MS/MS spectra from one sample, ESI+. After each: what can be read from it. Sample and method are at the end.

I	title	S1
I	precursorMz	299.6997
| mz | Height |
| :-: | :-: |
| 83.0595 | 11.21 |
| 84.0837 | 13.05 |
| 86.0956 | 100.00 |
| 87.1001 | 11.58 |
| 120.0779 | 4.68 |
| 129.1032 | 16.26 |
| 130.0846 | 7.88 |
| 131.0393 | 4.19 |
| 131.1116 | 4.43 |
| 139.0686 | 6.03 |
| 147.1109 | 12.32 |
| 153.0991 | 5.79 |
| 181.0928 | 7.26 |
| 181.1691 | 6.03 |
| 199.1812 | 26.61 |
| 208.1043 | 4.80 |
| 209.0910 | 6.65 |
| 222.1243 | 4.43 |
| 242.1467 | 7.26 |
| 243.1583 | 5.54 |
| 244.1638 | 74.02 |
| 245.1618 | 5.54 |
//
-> Fragments with one fitting formula: 86.0956 C5H12N+. RT 1.2 min.

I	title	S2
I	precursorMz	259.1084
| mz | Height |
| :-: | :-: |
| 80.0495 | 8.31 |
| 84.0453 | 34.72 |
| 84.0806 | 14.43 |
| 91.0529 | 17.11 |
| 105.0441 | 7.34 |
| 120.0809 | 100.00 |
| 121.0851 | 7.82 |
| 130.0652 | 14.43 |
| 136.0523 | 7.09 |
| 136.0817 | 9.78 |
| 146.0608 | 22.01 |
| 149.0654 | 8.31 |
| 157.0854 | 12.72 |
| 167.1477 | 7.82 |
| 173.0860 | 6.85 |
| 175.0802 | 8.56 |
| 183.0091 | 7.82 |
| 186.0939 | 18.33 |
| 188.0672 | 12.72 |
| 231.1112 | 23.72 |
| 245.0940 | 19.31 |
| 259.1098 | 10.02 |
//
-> Tentative composition C14H15N2O3+. A better scan would help confirm this. Estimated probability 0.74. RT 1.3 min.
Peak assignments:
- 259.1098: C14H15N2O3+ (precursor)
- 245.0940: C13H13N2O3+ loss of CH2
- 231.1112: C13H15N2O2+ loss of CO
- 146.0608: C9H8NO+
- 130.0652: C9H8N+
- 120.0809: C8H10N+
- 105.0441: C6H5N2+
- 91.0529: C7H7+
- 84.0806: C5H10N+
- 84.0453: C4H6NO+
- 80.0495: C5H6N+

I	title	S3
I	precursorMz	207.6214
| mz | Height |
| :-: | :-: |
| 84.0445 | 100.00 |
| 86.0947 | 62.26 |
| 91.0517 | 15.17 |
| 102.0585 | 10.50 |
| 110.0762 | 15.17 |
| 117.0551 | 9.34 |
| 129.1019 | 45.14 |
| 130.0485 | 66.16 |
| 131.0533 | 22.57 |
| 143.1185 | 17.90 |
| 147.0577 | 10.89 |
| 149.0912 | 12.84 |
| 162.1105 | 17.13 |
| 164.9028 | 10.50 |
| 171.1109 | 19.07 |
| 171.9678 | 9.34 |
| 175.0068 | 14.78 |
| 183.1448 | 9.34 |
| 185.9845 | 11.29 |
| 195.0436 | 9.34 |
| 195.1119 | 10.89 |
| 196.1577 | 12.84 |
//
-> Not annotated. RT 1.3 min.

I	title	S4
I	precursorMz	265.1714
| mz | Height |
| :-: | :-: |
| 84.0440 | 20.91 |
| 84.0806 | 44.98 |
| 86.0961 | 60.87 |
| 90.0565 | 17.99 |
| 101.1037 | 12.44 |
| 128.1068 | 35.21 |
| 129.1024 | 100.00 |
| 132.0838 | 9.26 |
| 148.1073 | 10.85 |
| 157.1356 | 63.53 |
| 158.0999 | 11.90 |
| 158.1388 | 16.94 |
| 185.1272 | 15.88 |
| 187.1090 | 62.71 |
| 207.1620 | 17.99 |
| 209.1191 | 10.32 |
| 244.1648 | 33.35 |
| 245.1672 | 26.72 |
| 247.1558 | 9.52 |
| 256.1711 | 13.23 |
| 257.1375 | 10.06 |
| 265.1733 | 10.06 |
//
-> Fragments with one fitting formula: 86.0961 C5H12N+, 84.0806 C5H10N+. RT 1.1 min.

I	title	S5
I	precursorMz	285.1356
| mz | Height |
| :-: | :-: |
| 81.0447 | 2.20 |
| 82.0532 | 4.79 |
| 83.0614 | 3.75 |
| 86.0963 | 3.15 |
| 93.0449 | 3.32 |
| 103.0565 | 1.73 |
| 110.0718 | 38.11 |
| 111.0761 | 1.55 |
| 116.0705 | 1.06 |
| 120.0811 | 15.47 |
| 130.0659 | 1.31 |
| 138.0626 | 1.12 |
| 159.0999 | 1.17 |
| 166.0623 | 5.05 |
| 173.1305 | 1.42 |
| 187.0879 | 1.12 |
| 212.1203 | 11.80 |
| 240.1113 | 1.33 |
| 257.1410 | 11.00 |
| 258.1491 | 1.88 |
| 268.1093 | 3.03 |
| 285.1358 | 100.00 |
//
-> Likely CYCLO(-HIS-PHE), O=C1NC(Cc2cnc[nH]2)C(=O)NC1Cc1ccccc1 or a close isomer (C15H16N4O2, [M+H]+). Class: Carboxylic acids and derivatives. Estimated probability 0.70. RT 0.9 min.
Peak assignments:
- 285.1358: C15H17N4O2+ (precursor)
- 268.1093: C15H14N3O2+ loss of NH3
- 257.1410: C14H17N4O+ loss of CO
- 166.0623: C7H8N3O2+
- 120.0811: C8H10N+
- 110.0718: C5H8N3+
- 93.0449: C5H5N2+
- 86.0963: C5H12N+
- 83.0614: C4H7N2+
- 81.0447: C4H5N2+
Candidates, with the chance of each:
- 0.70 CYCLO(-HIS-PHE), O=C1NC(Cc2cnc[nH]2)C(=O)NC1Cc1ccccc1 as [M+H]+
- 0.09 Phe-his, NC(Cc1ccccc1)C(=O)NC(Cc1cnc[nH]1)C(=O)O as [M+H-H2O]+
- 0.21 other

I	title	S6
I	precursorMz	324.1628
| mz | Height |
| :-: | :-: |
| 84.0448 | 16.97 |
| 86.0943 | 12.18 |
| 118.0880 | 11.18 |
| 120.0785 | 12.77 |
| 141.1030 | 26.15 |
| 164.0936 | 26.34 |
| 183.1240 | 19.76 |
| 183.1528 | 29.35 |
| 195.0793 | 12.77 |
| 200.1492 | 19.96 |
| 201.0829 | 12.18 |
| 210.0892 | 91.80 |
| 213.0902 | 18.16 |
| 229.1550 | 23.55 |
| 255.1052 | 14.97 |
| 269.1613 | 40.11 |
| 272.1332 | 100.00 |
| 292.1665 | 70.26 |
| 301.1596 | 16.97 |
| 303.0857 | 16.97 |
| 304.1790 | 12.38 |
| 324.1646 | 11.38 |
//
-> Fragments with one fitting formula: 84.0448 C4H6NO+. RT 1.0 min.

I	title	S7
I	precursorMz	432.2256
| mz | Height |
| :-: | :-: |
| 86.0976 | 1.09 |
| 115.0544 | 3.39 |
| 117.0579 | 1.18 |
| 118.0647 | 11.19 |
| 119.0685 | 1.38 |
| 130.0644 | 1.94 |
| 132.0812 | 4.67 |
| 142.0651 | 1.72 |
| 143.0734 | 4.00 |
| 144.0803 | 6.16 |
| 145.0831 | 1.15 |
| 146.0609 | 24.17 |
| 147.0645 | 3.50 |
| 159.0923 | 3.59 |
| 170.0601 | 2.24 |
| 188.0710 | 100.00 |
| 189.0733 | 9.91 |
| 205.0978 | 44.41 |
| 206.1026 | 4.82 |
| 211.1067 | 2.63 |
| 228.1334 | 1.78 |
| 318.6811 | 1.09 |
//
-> [M+H]+ of C21H29N5O5; a weak lead is CC(C)CC(NC(=O)C(N)CC(N)=O)C(=O)NC(Cc1c[nH]c2ccccc12)C(=O)O or something close to it. Class: Polypeptides. Estimated probability 0.52. RT 0.9 min.
Peak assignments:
- 205.0978: C11H13N2O2+
- 188.0710: C11H10NO2+
- 146.0609: C9H8NO+
- 144.0803: C10H10N+
- 132.0812: C9H10N+
- 118.0647: C8H8N+
Candidates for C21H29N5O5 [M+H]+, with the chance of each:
- 0.23 CC(C)CC(NC(=O)C(N)CC(N)=O)C(=O)NC(Cc1c[nH]c2ccccc12)C(=O)O
- 0.07 CCC(C)C(NC(=O)C(N)CC(N)=O)C(=O)NC(Cc1c[nH]c2ccccc12)C(=O)O
- 0.70 other

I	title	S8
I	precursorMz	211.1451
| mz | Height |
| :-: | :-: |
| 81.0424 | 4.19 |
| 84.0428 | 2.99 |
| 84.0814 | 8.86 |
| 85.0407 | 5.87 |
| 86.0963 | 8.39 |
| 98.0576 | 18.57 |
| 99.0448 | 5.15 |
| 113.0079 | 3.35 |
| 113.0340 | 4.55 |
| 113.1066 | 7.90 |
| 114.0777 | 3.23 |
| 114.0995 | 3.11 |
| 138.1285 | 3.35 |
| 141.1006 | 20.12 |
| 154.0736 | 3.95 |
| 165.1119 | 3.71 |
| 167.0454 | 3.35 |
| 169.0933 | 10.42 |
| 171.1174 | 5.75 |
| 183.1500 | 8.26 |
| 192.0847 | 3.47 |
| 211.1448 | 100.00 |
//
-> Tentative composition C11H19N2O2+. Estimated probability 0.69. RT 1.0 min.
Peak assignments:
- 211.1448: C11H19N2O2+ (precursor)
- 183.1500: C10H19N2O+ loss of CO
- 141.1006: C7H13N2O+ loss of C4H6O
- 138.1285: C9H16N+ loss of C2H3NO2
- 113.1066: C6H13N2+ loss of C5H6O2
- 113.0340: C4H5N2O2+ loss of C7H14
- 99.0448: C5H7O2+
- 86.0963: C5H12N+
- 85.0407: C3H5N2O+
- 84.0814: C5H10N+
- 84.0428: C4H6NO+

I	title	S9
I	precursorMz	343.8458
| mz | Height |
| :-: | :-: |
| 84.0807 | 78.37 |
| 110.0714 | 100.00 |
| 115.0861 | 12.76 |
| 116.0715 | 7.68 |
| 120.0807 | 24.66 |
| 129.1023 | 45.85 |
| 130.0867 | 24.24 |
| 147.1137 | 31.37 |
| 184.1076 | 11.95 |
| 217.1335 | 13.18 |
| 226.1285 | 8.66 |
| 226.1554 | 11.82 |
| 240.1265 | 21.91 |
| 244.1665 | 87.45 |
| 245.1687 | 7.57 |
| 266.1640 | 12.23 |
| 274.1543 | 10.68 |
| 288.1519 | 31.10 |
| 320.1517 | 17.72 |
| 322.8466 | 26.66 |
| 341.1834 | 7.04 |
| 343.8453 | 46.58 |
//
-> Fragments with one fitting formula: 120.0807 C8H10N+, 116.0715 C5H10NO2+, 115.0861 C5H11N2O+, 84.0807 C5H10N+. RT 0.9 min.

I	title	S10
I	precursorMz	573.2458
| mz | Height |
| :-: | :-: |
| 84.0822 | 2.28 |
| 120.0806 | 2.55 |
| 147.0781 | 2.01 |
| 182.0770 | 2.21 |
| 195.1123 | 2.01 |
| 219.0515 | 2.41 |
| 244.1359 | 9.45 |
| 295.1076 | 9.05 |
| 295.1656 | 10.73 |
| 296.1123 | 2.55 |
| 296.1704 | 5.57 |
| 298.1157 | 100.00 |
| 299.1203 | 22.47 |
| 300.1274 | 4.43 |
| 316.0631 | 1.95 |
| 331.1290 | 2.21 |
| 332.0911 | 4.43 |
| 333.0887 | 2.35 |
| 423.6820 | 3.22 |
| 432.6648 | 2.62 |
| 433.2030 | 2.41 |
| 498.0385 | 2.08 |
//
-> Tentative composition C28H34N6NaO6+. This ion alone may not settle the call. Estimated probability 0.69. RT 1.3 min.
Peak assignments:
- 244.1359: C7H19N5NaO3+

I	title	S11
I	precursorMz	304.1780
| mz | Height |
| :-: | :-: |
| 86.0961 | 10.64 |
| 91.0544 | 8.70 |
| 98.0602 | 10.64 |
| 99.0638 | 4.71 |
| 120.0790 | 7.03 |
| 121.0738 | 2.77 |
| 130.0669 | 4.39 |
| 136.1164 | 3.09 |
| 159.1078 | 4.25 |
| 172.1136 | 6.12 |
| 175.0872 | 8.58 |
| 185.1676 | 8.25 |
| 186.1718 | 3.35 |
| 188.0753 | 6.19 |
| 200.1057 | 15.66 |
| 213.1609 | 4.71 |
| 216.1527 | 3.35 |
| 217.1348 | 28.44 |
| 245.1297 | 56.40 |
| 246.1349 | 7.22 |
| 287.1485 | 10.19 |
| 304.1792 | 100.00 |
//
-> Likely N=C(N)NCCCC1NC(=O)C(Cc2ccccc2)NC1=O or a close isomer (C15H21N5O2, [M+H]+). Class: Carboxylic acids and derivatives. Estimated probability 0.76. RT 0.9 min.
Peak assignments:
- 304.1792: C15H22N5O2+ (precursor)
- 287.1485: C15H19N4O2+ loss of NH3
- 245.1297: C14H17N2O2+ loss of CH5N3
- 217.1348: C13H17N2O+ loss of C2H5N3O
- 200.1057: C13H14NO+
- 175.0872: C10H11N2O+
- 120.0790: C8H10N+
- 98.0602: C5H8NO+
- 91.0544: C7H7+
- 86.0961: C5H12N+
Candidates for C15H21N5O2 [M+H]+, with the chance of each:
- 0.76 N=C(N)NCCCC1NC(=O)C(Cc2ccccc2)NC1=O
- 0.24 other

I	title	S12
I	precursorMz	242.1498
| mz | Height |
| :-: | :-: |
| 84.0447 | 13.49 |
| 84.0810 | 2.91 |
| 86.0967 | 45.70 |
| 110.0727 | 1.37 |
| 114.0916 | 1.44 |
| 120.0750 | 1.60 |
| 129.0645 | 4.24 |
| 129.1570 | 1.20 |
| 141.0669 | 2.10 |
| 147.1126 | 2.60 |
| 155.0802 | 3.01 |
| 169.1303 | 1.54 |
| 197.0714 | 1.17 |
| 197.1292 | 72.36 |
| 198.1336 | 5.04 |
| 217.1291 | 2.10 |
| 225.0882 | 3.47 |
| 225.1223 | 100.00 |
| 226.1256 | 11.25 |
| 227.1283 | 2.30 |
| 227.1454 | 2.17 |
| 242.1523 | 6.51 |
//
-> [M+H]+ of C11H19N3O3; a weak lead is CC(C)CC1NC(=O)C(CCC(N)=O)NC1=O or something close to it. Class: Carboxylic acids and derivatives. Estimated probability 0.62. RT 1.2 min.
Peak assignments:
- 225.1223: C11H17N2O3+ loss of NH3
- 197.1292: C10H17N2O2+ loss of CH3NO
- 129.0645: C5H9N2O2+
- 86.0967: C5H12N+
- 84.0447: C4H6NO+
Candidates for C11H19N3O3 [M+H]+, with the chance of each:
- 0.62 CC(C)CC1NC(=O)C(CCC(N)=O)NC1=O
- 0.03 3-(5-butan-2-yl-3,6-dioxopiperazin-2-yl)propanamide, CCC(C)C1NC(=O)C(CCC(N)=O)NC1=O (in silico)
- 0.35 other

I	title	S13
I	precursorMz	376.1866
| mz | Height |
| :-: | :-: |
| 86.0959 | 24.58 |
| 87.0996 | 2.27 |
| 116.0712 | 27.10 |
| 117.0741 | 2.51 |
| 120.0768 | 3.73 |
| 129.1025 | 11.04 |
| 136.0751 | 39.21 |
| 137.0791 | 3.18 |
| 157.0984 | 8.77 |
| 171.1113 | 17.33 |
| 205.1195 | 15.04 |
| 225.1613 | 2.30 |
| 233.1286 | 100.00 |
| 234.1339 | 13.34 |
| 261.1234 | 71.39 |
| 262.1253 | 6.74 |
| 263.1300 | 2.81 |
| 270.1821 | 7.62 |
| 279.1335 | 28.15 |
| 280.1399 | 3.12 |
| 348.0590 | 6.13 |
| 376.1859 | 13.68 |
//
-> Likely Pro-Tyr-Pro, O=C(NC(Cc1ccc(O)cc1)C(=O)N1CCCC1C(=O)O)C1CCCN1 or a close isomer (C19H25N3O5, [M+H]+). Estimated probability 0.71. RT 1.3 min.
Peak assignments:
- 376.1859: C19H26N3O5+ (precursor)
- 279.1335: C14H19N2O4+ loss of C5H7NO
- 261.1234: C14H17N2O3+
- 233.1286: C13H17N2O2+
- 205.1195: C8H17N2O4+
- 171.1113: C8H15N2O2+
- 157.0984: C7H13N2O2+
- 136.0751: C8H10NO+
- 129.1025: C6H13N2O+
- 116.0712: C5H10NO2+
- 86.0959: C5H12N+
Candidates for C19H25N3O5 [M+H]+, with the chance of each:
- 0.71 Pro-Tyr-Pro, O=C(NC(Cc1ccc(O)cc1)C(=O)N1CCCC1C(=O)O)C1CCCN1
- 0.29 other

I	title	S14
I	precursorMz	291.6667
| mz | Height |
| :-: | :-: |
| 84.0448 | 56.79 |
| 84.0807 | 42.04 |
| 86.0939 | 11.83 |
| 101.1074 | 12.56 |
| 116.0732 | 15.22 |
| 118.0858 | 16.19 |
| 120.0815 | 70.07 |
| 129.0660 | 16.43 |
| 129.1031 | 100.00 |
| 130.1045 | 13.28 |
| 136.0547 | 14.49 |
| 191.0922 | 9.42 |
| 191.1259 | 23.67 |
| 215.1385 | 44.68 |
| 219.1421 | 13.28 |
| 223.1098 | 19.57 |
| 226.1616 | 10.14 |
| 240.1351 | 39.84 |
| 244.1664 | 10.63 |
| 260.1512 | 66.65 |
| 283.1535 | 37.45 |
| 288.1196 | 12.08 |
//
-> Fragments with one fitting formula: 84.0807 C5H10N+, 84.0448 C4H6NO+. RT 0.9 min.

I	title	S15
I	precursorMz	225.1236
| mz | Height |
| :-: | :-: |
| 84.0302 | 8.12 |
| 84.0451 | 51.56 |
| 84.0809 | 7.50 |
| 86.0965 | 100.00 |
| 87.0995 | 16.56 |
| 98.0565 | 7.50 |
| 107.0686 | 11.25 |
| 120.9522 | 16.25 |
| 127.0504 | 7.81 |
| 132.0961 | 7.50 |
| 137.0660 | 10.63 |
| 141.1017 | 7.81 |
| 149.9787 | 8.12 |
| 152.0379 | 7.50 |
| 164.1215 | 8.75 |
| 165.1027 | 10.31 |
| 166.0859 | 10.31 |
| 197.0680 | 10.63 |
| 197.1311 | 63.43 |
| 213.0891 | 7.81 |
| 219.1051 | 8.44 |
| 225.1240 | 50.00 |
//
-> Tentative composition C11H17N2O3+. Estimated probability 0.60. RT 1.2 min.
Peak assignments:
- 225.1240: C11H17N2O3+ (precursor)
- 166.0859: C9H12NO2+ loss of C2H5NO
- 165.1027: C9H13N2O+ loss of C2H4O2
- 141.1017: C7H13N2O+ loss of C4H4O2
- 127.0504: C5H7N2O2+ loss of C6H10O
- 107.0686: C4H11O3+
- 86.0965: C5H12N+
- 84.0809: C5H10N+
- 84.0451: C4H6NO+

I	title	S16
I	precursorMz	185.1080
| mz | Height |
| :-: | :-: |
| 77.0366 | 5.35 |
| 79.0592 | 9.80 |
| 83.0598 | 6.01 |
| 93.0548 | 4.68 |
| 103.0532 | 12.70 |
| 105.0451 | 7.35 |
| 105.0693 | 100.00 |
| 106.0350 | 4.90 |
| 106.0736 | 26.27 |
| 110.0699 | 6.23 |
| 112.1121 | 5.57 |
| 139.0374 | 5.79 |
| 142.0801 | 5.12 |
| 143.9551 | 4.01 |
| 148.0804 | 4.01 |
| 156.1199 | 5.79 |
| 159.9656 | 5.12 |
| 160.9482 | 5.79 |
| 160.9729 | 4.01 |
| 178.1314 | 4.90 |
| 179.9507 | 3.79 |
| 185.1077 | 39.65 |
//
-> Tentative composition C12H13N2+. Estimated probability 0.69. RT 0.9 min.
Peak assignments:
- 185.1077: C12H13N2+ (precursor)
- 105.0693: C8H9+ loss of C4H4N2
- 105.0451: C6H5N2+ loss of C6H8
- 103.0532: C8H7+ loss of C4H6N2
- 83.0598: C4H7N2+

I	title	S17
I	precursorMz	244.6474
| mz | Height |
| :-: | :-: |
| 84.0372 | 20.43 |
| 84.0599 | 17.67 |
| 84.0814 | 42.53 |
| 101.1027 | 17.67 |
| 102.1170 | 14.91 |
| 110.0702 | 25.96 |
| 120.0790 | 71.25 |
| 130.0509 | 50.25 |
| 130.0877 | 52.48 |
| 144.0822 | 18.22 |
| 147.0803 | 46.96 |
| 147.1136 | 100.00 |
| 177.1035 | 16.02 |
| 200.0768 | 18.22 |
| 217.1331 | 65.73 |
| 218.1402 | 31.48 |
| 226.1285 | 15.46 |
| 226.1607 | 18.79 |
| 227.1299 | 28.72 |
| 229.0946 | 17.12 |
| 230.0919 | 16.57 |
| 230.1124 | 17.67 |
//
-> No confident match or formula. RT 1.1 min.

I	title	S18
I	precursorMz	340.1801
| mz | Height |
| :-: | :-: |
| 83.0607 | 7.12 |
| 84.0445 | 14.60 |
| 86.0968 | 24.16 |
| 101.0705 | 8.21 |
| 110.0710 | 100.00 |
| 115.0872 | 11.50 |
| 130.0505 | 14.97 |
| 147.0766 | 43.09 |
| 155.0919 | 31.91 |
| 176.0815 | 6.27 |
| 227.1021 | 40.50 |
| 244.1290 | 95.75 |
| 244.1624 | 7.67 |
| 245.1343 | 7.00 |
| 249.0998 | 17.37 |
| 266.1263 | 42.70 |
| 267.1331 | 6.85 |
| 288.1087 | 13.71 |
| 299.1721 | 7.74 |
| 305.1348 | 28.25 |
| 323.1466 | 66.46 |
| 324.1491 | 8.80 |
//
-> [M+H]+ of C18H21N5O2; a weak lead is Alogliptin, Cn1c(=O)cc(N2CCCC(N)C2)n(Cc2ccccc2C#N)c1=O or something close to it. A better scan would help confirm this. Estimated probability 0.55. RT 1.0 min.
Peak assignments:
- 323.1466: C18H19N4O2+ loss of NH3
- 266.1263: C16H16N3O+ loss of C2H6N2O
- 176.0815: C9H10N3O+
- 155.0919: C6H11N4O+
- 115.0872: C5H11N2O+
- 110.0710: C5H8N3+
- 101.0705: C4H9N2O+
- 86.0968: C5H12N+
- 84.0445: C4H6NO+
- 83.0607: C4H7N2+
Candidates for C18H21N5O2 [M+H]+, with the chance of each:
- 0.33 Alogliptin, Cn1c(=O)cc(N2CCCC(N)C2)n(Cc2ccccc2C#N)c1=O
- 0.67 other

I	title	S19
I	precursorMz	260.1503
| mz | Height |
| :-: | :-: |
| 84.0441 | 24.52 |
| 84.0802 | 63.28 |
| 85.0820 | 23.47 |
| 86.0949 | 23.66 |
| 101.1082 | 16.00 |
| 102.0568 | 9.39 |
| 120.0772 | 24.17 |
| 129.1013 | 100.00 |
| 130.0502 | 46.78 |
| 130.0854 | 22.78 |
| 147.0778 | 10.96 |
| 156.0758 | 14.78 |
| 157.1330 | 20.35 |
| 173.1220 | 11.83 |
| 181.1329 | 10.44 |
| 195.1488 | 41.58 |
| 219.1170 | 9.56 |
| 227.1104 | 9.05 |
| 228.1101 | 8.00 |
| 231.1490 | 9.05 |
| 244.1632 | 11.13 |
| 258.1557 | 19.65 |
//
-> Tentative composition C13H18N5O+. The call may need more than this one scan. Estimated probability 0.76. RT 1.0 min.
Peak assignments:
- 129.1013: C6H13N2O+
- 101.1082: C5H13N2+
- 86.0949: C5H12N+
- 84.0802: C5H10N+
- 84.0441: C4H6NO+
Candidates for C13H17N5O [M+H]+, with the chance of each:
- 0.50 1,N6-Hydroxy-epoxyoctenal-adenine, CCCCCC(O)c1cnc2c3[nH]cnc3ncn12
- 0.50 other

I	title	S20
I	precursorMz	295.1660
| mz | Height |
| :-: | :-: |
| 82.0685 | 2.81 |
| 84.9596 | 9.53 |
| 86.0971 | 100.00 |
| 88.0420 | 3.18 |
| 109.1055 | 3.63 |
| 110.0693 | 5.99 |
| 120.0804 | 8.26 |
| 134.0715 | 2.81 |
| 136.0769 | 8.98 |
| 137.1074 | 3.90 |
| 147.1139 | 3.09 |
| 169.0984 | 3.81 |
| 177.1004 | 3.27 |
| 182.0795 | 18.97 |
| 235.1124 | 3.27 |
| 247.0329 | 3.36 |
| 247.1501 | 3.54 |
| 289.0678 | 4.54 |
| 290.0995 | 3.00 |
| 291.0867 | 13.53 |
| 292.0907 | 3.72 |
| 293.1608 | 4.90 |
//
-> Likely H-Leu-Tyr-OH, CC(C)CC(N)C(=O)NC(Cc1ccc(O)cc1)C(=O)O or a close isomer (C15H22N2O4, [M+H]+). Class: Carboxylic acids and derivatives. A better scan would help confirm this. Estimated probability 0.74. RT 1.1 min.
Peak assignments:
- 182.0795: C9H12NO3+
- 136.0769: C8H10NO+
- 120.0804: C8H10N+
- 86.0971: C5H12N+
Candidates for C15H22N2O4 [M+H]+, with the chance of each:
- 0.23 H-Leu-Tyr-OH, CC(C)CC(N)C(=O)NC(Cc1ccc(O)cc1)C(=O)O
- 0.11 Ile-Tyr, CCC(C)C(N)C(=O)NC(Cc1ccc(O)cc1)C(=O)O
- 0.66 other

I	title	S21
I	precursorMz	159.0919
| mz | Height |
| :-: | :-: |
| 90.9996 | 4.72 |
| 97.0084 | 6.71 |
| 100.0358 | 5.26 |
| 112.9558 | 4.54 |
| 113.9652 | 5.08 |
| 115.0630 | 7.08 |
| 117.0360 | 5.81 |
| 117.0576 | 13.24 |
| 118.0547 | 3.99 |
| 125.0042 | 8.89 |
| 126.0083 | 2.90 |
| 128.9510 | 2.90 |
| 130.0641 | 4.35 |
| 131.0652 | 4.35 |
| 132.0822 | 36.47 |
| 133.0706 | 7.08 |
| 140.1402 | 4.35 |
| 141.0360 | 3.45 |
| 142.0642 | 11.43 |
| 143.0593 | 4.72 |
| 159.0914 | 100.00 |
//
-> Ion C10H11N2+, likely [M+H]+ of C10H10N2; structure open. RT 1.0 min.

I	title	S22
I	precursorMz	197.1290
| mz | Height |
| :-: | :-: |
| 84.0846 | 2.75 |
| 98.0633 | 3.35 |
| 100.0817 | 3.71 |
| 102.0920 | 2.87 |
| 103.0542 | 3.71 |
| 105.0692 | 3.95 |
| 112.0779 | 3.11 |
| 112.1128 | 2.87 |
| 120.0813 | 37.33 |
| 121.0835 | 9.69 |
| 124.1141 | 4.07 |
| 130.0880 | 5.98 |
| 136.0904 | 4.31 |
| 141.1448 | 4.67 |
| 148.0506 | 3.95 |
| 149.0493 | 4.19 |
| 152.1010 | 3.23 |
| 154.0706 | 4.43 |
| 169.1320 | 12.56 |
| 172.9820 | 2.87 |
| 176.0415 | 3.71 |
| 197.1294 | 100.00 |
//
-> Tentative composition C10H17N2O2+. Estimated probability 0.58. RT 1.1 min.
Peak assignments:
- 197.1294: C10H17N2O2+ (precursor)
- 169.1320: C9H17N2O+ loss of CO
- 120.0813: C8H10N+ loss of C2H7NO2
- 112.1128: C7H14N+ loss of C3H3NO2
- 105.0692: C8H9+ loss of C2H8N2O2
- 103.0542: C8H7+ loss of C2H10N2O2
- 102.0920: C5H12NO+ loss of C5H5NO

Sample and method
Source given for the study: Escherichia coli
Acquired on: maXis 4G
Medium: tryptic soy broth
Extract: solid-phase extraction, methanol eluate
Material: culture supernatant
Project: AMG Bloom Attack
Keywords: bacteria, cultures, bloom
